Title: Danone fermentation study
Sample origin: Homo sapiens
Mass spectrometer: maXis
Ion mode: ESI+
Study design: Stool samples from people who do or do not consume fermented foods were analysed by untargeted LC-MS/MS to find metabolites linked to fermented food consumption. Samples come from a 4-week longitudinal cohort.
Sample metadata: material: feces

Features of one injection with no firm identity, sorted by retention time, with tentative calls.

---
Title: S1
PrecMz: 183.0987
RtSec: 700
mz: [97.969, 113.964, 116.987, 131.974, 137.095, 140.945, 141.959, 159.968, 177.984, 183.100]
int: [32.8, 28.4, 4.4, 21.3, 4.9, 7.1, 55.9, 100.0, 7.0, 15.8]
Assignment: Likely inorganic or metal-containing ion. Confidence 0.80.

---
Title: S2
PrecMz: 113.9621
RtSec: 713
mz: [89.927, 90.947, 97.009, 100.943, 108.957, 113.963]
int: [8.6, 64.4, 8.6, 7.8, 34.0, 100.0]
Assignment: Likely inorganic or metal-containing ion. Confidence 0.80.

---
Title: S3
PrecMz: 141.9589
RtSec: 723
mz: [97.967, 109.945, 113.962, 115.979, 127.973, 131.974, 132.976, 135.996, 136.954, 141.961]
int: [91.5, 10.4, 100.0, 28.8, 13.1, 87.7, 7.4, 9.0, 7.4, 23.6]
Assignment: Likely inorganic or metal-containing ion. Confidence 0.80.
